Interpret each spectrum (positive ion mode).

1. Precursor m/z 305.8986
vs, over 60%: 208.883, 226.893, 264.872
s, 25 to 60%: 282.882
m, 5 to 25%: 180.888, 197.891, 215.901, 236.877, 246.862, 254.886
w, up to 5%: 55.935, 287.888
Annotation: Likely inorganic or metal-containing ion. tR 411 s.

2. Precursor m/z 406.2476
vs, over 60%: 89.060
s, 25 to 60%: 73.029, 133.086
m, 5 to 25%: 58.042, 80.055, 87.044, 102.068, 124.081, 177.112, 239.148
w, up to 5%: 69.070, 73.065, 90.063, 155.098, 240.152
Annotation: By mass alone: 89.060 C4H9O2+, 87.044 C4H7O2+, 73.029 C3H5O2+. tR 161 s.

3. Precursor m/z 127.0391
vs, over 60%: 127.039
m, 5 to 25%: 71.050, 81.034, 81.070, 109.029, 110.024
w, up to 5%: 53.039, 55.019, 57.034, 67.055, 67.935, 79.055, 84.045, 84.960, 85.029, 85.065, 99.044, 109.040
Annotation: Precursor loses H2O to 109.029, C2H2O to 85.029, CH2O2 to 81.034, C2H2O3 to 53.039. By mass alone: 109.029 C6H5O2+, 99.044 C5H7O2+, 85.029 C4H5O2+, 81.034 C5H5O+, 79.055 C6H7+, 71.050 C4H7O+, 67.055 C5H7+, 57.034 C3H5O+, 55.019 C3H3O+, 53.039 C4H5+. tR 99 s.

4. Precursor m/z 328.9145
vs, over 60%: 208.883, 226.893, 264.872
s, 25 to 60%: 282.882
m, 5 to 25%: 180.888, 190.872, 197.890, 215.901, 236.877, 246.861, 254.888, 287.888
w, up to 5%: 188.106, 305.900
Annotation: Likely inorganic or metal-containing ion. tR 410 s.

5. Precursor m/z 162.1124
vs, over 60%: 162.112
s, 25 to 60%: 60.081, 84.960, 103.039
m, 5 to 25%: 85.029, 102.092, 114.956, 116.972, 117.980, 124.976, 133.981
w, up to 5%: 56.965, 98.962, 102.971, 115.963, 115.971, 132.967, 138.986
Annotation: Ion formula C7H16NO3+; adduct and structure open. tR 37 s.

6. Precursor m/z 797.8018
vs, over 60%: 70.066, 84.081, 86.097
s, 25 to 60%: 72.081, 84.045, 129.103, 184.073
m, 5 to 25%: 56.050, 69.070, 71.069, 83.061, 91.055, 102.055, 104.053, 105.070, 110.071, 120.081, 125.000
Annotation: By mass alone: 129.103 C6H13N2O+, 120.081 C8H10N+, 110.071 C5H8N3+, 105.070 C8H9+, 102.055 C4H8NO2+, 91.055 C7H7+, 86.097 C5H12N+, 84.081 C5H10N+, 84.045 C4H6NO+, 83.061 C4H7N2+, 72.081 C4H10N+, 70.066 C4H8N+, 69.070 C5H9+, 56.050 C3H6N+. tR 356 s.

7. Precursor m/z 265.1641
vs, over 60%: 89.060 [C4H9O2+]
s, 25 to 60%: 133.086
m, 5 to 25%: 55.055 [C4H7+], 67.055 [C5H7+], 69.070 [C5H9+], 79.055 [C6H7+], 81.070 [C6H9+], 83.086 [C6H11+], 87.044 [C4H7O2+], 91.055 [C7H7+], 93.070 [C7H9+], 95.086 [C7H11+], 105.070 [C8H9+], 107.086 [C8H11+], 121.101 [C9H13+], 165.036, 177.112, 183.047
Annotation: C12H25O6+; most likely C12H24O6 as [M+H]+. No structure assigned. tR 129 s.
Structure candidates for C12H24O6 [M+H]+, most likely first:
  18-Crown-6, C1COCCOCCOCCOCCOCCO1: 0.40
  15-methyl-1,4,7,10,13-pentaoxacyclohexadecan-15-ol, CC1(O)COCCOCCOCCOCCOC1: 0.04
  OCC(CO)C1COCCOCCOCCOC1: 0.03
  not listed: 0.53

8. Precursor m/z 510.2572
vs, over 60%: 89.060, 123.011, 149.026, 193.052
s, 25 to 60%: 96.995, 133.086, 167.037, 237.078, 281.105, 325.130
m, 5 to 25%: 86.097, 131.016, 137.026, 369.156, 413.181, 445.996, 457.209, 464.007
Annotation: By mass alone: 89.060 C4H9O2+, 86.097 C5H12N+. tR 130 s.

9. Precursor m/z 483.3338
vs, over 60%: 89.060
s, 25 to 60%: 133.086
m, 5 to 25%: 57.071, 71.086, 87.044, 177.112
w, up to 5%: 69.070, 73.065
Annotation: By mass alone: 89.060 C4H9O2+, 87.044 C4H7O2+, 71.086 C5H11+, 57.071 C4H9+. Formula candidates: C24H51O7S+ (score 0.08, explains 89%). tR 162 s.

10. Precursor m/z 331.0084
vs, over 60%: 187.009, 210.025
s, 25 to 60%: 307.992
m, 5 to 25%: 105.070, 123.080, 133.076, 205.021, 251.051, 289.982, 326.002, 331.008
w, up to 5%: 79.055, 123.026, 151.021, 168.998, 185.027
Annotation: By mass alone: 123.080 C8H11O+, 105.070 C8H9+. tR 346 s.

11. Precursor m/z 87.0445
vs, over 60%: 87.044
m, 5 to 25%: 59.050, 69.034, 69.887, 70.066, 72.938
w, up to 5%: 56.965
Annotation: Precursor loses H2O to 69.034, CO to 59.050. By mass alone: 69.034 C4H5O+, 59.050 C3H7O+. tR 418 s.

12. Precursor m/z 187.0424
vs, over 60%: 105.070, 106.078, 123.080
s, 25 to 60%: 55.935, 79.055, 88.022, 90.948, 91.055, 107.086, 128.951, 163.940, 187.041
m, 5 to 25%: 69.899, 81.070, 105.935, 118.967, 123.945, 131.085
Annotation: Ion formula probably C8H11O3S+. The call may need more than this one scan. tR 106 s.

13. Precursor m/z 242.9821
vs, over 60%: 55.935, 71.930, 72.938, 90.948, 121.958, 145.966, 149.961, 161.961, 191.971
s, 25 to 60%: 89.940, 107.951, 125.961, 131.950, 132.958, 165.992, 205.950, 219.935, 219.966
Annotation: Likely inorganic or metal-containing ion. tR 39 s.

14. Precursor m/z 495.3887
vs, over 60%: 89.060 [C4H9O2+]
s, 25 to 60%: 133.086
m, 5 to 25%: 69.917, 177.112, 327.199
w, up to 5%: 63.925, 107.043, 279.993, 341.302, 441.153, 441.826
Annotation: Ion formula probably C26H55O8+. This ion alone may not settle the call. tR 448 s.

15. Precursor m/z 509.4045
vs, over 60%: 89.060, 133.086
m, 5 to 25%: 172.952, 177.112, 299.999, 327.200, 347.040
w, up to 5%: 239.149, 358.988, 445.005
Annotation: By mass alone: 89.060 C4H9O2+. Formula candidates: C27H57O8+ (score 0.55, explains 49%). Top candidate: [M+H]+ of C27H56O8. tR 113 s.

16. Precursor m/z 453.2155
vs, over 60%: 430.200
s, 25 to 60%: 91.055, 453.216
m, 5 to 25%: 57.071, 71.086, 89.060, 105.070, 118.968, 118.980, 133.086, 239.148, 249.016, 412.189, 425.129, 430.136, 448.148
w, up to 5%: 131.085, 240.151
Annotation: By mass alone: 105.070 C8H9+, 91.055 C7H7+, 89.060 C4H9O2+, 71.086 C5H11+, 57.071 C4H9+. tR 357 s.

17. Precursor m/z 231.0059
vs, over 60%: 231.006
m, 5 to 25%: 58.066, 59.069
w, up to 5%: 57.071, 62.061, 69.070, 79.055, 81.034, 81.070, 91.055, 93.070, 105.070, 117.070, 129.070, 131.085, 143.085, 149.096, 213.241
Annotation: By mass alone: 91.055 C7H7+, 81.034 C5H5O+, 79.055 C6H7+. tR 154 s.

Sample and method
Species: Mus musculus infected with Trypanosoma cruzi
Mass spectrometer: q-exactive plus
Material: left ventricle, outer wall
Health: chronic Chagas disease
Treatment: Trypanosoma cruzi infection
Title: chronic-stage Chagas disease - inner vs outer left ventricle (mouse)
